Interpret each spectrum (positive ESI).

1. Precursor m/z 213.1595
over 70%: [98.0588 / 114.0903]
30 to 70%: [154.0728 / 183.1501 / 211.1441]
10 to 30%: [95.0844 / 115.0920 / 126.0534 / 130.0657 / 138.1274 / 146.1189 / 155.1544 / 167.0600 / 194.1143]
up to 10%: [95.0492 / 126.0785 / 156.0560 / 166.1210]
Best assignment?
Mass differences fit CH2O to 183.1501, C2H5NO2 to 138.1274. Fragments with one fitting formula: 155.1544 C9H19N2+, 138.1274 C9H16N+. Formula candidates: C11H21N2O2+ (78% of fragment height). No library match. It comes off at 6.8 min.

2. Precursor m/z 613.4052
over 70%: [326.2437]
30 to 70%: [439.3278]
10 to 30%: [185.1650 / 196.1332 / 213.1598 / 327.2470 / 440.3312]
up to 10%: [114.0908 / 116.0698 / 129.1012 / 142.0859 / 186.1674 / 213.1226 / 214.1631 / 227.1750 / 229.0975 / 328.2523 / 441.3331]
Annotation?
Tentative composition C33H53N6O5+. Confidence 0.58. It comes off at 6.8 min.
Peaks:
- 114.0908 C6H12NO+
- 142.0859 C7H12NO2+
- 185.1650 C10H21N2O+
- 196.1332 C11H18NO2+
- 213.1598 C11H21N2O2+
Possible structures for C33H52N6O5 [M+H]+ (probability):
- CNC(C(=O)NC(C(=O)N(C)C(C(=O)N(C)C(C(=O)NCC(=O)c1c[nH]c2ccccc12)C(C)C)C(C)C)C(C)C)C(C)C (in silico), p=12%
- something else, p=88%

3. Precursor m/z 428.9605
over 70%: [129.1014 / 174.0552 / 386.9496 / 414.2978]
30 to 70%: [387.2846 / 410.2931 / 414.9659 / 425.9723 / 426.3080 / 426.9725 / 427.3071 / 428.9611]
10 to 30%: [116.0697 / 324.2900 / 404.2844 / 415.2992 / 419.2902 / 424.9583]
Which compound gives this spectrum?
Mass differences fit C2H2O to 386.9496. Fragments with one fitting formula: 116.0697 C5H10NO2+. No formula scored well. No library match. It comes off at 6.8 min.

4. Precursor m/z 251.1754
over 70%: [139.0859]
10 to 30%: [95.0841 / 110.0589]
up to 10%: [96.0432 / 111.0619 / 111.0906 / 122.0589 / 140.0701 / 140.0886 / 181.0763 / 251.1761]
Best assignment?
Tentative composition C14H23N2O2+. Confidence 0.58. It comes off at 6.9 min.
Peaks:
- 95.0841 C7H11+
- 110.0589 C6H8NO+
- 139.0859 C7H11N2O+
- 251.1761 C14H23N2O2+ (precursor)
Possible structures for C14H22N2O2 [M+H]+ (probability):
- Pyrrolizixenamide D, CC(C)CCCC(=O)NC1=CC(=O)C2CCCN12, p=24%
- Pyrrolizixenamide B, CCCCCCC(=O)NC1=CC(=O)C2CCCN12, p=15%
- CCC(C)CCC(=O)NC1=CC(=O)C2CCCN12 (in silico), p=3%
- something else, p=58%

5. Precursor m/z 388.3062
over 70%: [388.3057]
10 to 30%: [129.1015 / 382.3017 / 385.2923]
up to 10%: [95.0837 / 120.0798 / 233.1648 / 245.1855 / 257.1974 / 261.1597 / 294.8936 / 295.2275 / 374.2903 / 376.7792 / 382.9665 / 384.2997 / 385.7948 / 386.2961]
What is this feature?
No formula scored well. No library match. It comes off at 6.9 min.

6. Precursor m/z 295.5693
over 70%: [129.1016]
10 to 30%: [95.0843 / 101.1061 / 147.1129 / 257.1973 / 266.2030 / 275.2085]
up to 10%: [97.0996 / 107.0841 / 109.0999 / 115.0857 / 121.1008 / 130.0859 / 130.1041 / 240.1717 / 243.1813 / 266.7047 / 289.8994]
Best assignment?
No formula scored well. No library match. It comes off at 6.9 min.

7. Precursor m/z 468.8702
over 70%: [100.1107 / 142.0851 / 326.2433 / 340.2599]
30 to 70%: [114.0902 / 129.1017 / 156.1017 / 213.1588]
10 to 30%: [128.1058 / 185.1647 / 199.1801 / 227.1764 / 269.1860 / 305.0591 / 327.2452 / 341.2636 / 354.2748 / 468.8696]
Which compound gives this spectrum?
Fragments with one fitting formula: 100.1107 C6H14N+. No formula scored well. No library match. It comes off at 6.9 min.

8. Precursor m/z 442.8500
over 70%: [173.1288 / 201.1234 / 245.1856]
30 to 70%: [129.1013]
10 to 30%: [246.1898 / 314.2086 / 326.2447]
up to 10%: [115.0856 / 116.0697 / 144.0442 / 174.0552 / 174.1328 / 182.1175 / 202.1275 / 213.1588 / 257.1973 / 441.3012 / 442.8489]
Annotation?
Fragments with one fitting formula: 116.0697 C5H10NO2+, 115.0856 C5H11N2O+. No formula scored well. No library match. It comes off at 6.9 min.

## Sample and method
Organism or sample type: Photorhabdus or Xenorhabdus
Mass spectrometer: impact
Preparation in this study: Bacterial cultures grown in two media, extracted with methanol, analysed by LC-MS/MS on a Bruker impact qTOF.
Run details: material: bacterial culture extract; extract: methanol; method: Bruker impact qTOF LC-MS/MS
Title: PhotoXeno Thai screen
Keywords: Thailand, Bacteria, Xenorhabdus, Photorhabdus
